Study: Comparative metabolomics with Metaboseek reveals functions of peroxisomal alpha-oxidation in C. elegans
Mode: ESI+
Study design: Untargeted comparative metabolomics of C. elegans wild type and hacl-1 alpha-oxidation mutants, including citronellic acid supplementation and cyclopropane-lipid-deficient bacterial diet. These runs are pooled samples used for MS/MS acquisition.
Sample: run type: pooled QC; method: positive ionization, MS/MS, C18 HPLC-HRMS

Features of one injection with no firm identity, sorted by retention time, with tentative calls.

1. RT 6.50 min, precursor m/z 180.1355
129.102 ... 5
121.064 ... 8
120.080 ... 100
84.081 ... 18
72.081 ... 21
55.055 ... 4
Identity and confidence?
Low-mass fragments fit 120.080 C8H10N+, 84.081 C5H10N+, 72.081 C4H10N+. Commonly read as 120.080 (phenylalanine immonium), 84.081 (lysine or pipecolate immonium), though other structures fit.

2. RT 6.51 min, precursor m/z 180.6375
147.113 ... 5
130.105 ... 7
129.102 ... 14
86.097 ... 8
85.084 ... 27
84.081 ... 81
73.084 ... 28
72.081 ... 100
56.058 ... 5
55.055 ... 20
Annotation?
Not annotated.

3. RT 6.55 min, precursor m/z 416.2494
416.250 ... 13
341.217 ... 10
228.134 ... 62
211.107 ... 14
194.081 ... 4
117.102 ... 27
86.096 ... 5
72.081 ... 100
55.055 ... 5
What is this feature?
Tentative composition C18H34N5O6+.
Peak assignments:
- 416.250 = C18H34N5O6+ (precursor)
- 341.217 = C16H29N4O4+
- 228.134 = C10H18N3O3+
- 211.107 = C10H15N2O3+
- 194.081 = C10H12NO3+
- 117.102 = C5H13N2O+
- 86.096 = C5H12N+
- 72.081 = C4H10N+
- 55.055 = C4H7+
Chance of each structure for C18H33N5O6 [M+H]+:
- CCC(C)C(NC(=O)CNC(=O)C(NC(=O)C(N)CCC(N)=O)C(C)C)C(=O)O (0.13)
- CC(C)CC(NC(=O)CNC(=O)C(C)NC(=O)CNC(=O)C(N)C(C)C)C(=O)O (in silico) (0.03)
- something else (0.84)

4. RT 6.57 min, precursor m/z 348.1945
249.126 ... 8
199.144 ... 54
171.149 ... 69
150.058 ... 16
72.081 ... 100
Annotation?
[M+H]+ of C15H29N3O4S; a weak lead is Val-Val-Met, CSCCC(NC(=O)C(NC(=O)C(N)C(C)C)C(C)C)C(=O)O or something close to it.
Peak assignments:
- 249.126 = C10H21N2O3S+
- 199.144 = C10H19N2O2+
- 171.149 = C9H19N2O+
- 150.058 = C5H12NO2S+
- 72.081 = C4H10N+
Chance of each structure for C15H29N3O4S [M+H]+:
- Val-Val-Met, CSCCC(NC(=O)C(NC(=O)C(N)C(C)C)C(C)C)C(=O)O (0.54)
- something else (0.46)

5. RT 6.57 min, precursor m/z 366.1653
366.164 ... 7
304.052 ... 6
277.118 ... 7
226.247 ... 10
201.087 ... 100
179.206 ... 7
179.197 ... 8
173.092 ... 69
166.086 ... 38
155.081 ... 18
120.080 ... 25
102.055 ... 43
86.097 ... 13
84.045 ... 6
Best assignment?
[M+H]+ of C17H23N3O6; a weak lead is Glu-Ala-Phe, CC(NC(=O)C(N)CCC(=O)O)C(=O)NC(Cc1ccccc1)C(=O)O or something close to it.
Peak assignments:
- 366.164 = C17H24N3O6+ (precursor)
- 277.118 = C14H17N2O4+
- 201.087 = C8H13N2O4+
- 173.092 = C7H13N2O3+
- 166.086 = C9H12NO2+
- 155.081 = C7H11N2O2+
- 120.080 = C8H10N+
- 102.055 = C4H8NO2+
- 86.097 = C5H12N+
- 84.045 = C4H6NO+
Chance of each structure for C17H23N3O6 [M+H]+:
- Glu-Ala-Phe, CC(NC(=O)C(N)CCC(=O)O)C(=O)NC(Cc1ccccc1)C(=O)O (0.42)
- something else (0.58)

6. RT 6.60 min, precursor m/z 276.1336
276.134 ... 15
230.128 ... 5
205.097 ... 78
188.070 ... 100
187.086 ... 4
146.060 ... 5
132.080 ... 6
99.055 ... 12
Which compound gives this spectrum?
Likely Alanyl-tryptophan, CC(N)C(=O)NC(Cc1c[nH]c2ccccc12)C(=O)O or a close isomer (C14H17N3O3, [M+H]+). Likely class: Carboxylic acids and derivatives.
Peak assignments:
- 276.134 = C14H18N3O3+ (precursor)
- 230.128 = C13H16N3O+
- 205.097 = C11H13N2O2+
- 188.070 = C11H10NO2+
- 187.086 = C11H11N2O+
- 146.060 = C9H8NO+
- 132.080 = C9H10N+
- 99.055 = C4H7N2O+
Chance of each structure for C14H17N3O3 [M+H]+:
- Alanyl-tryptophan, CC(N)C(=O)NC(Cc1c[nH]c2ccccc12)C(=O)O (0.74)
- something else (0.26)

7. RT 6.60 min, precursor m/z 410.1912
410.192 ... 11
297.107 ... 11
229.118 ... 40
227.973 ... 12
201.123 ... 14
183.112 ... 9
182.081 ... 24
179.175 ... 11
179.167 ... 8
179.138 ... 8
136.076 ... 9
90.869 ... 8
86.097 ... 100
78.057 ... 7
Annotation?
[M+H]+ of C19H27N3O7; a weak lead is Ile-Asp-Tyr, CCC(C)C(N)C(=O)NC(CC(=O)O)C(=O)NC(Cc1ccc(O)cc1)C(=O)O or something close to it. Likely class: Polypeptides.
Peak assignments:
- 410.192 = C19H28N3O7+ (precursor)
- 297.107 = C13H17N2O6+
- 229.118 = C10H17N2O4+
- 201.123 = C9H17N2O3+
- 183.112 = C9H15N2O2+
- 182.081 = C9H12NO3+
- 179.138 = C7H19N2O3+
- 136.076 = C8H10NO+
- 86.097 = C5H12N+
Chance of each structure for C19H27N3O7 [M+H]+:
- Leu-Asp-Tyr, CC(C)CC(N)C(=O)NC(CC(=O)O)C(=O)NC(Cc1ccc(O)cc1)C(=O)O (0.24)
- Ile-Asp-Tyr, CCC(C)C(N)C(=O)NC(CC(=O)O)C(=O)NC(Cc1ccc(O)cc1)C(=O)O (0.13)
- something else (0.63)

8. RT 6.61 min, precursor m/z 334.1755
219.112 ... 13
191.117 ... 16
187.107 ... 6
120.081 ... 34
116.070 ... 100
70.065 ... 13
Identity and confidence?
[M+H]+ of C17H23N3O4; a weak lead is Phe-Ala-Pro, CC(NC(=O)C(N)Cc1ccccc1)C(=O)N1CCCC1C(=O)O or something close to it. Likely class: Polypeptides.
Peak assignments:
- 219.112 = C12H15N2O2+
- 191.117 = C11H15N2O+
- 187.107 = C8H15N2O3+
- 120.081 = C8H10N+
- 116.070 = C5H10NO2+
- 70.065 = C4H8N+
Chance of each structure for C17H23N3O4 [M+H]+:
- Phe-Ala-Pro, CC(NC(=O)C(N)Cc1ccccc1)C(=O)N1CCCC1C(=O)O (0.66)
- Ala-Phe-Pro, CC(N)C(=O)NC(Cc1ccccc1)C(=O)N1CCCC1C(=O)O (0.06)
- something else (0.28)

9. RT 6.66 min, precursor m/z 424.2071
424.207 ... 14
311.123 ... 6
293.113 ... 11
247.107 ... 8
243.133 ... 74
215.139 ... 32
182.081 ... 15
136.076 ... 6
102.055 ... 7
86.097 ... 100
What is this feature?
[M+H]+ of C20H29N3O7; a weak lead is Ile-Glu-Tyr, CCC(C)C(N)C(=O)NC(CCC(=O)O)C(=O)NC(Cc1ccc(O)cc1)C(=O)O or something close to it. Likely class: Polypeptides.
Peak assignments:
- 424.207 = C20H30N3O7+ (precursor)
- 311.123 = C14H19N2O6+
- 293.113 = C14H17N2O5+
- 247.107 = C13H15N2O3+
- 243.133 = C11H19N2O4+
- 215.139 = C10H19N2O3+
- 182.081 = C9H12NO3+
- 136.076 = C8H10NO+
- 102.055 = C4H8NO2+
- 86.097 = C5H12N+

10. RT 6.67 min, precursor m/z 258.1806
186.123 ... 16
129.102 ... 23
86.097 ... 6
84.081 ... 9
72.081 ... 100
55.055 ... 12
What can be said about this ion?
Ranked ion formulas (unconfirmed): C12H24N3O3+, score 0.84. If right, neutral C12H23N3O3, [M+H]+. If C12H24N3O3+: fragment formulas: 186.123 C8H16N3O2+, 129.102 C6H13N2O+, 86.097 C5H12N+, 84.081 C5H10N+, 72.081 C4H10N+, 55.055 C4H7+.

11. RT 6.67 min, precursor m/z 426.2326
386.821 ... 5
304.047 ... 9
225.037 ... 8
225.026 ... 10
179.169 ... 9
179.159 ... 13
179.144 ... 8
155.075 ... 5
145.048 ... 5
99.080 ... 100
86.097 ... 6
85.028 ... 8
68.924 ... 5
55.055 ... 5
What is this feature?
[M+NH4]+ of C18H32O10; a weak lead is ascr#4, CC(=O)CCC(C)OC1OC(C)C(O)CC1OC1OC(CO)C(O)C(O)C1O or something close to it.
Peak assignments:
- 179.144 = C12H19O+
- 145.048 = C6H9O4+
- 99.080 = C6H11O+
- 85.028 = C4H5O2+
- 55.055 = C4H7+
Chance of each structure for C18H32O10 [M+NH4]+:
- ascr#4, CC(=O)CCC(C)OC1OC(C)C(O)CC1OC1OC(CO)C(O)C(O)C1O (0.66)
- something else (0.34)

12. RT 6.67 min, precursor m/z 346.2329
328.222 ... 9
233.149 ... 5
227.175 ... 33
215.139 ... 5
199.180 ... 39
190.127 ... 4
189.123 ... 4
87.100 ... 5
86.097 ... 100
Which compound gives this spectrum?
[M+H]+ of C16H31N3O5; a weak lead is Leu-Leu-Thr, CC(C)CC(N)C(=O)NC(CC(C)C)C(=O)NC(C(=O)O)C(C)O or something close to it. Likely class: Polypeptides.
Peak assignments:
- 328.222 = C16H30N3O4+
- 233.149 = C10H21N2O4+
- 227.175 = C12H23N2O2+
- 215.139 = C10H19N2O3+
- 199.180 = C11H23N2O+
- 189.123 = C8H17N2O3+
- 86.097 = C5H12N+

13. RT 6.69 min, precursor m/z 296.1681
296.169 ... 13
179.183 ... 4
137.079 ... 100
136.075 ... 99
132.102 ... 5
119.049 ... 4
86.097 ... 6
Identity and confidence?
Low-mass fragments fit 136.075 C8H10NO+, 132.102 C6H14NO2+, 86.097 C5H12N+. Commonly read as 136.075 (tyrosine immonium), though other structures fit.

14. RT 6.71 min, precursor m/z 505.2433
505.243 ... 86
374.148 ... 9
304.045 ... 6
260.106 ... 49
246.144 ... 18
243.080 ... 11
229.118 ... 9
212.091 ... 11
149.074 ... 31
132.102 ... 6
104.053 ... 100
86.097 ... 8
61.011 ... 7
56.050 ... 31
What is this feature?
Low-mass fragments fit 132.102 C6H14NO2+, 86.097 C5H12N+.

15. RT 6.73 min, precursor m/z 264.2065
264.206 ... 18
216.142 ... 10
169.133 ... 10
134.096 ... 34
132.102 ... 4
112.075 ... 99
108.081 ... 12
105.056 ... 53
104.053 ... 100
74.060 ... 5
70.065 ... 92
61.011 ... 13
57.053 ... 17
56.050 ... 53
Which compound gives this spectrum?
Composition C15H26N3O+; not identified further.
Peak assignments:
- 264.206 = C15H26N3O+ (precursor)
- 169.133 = C9H17N2O+
- 134.096 = C9H12N+
- 112.075 = C6H10NO+
- 108.081 = C7H10N+
- 74.060 = C3H8NO+
- 70.065 = C4H8N+
- 56.050 = C3H6N+
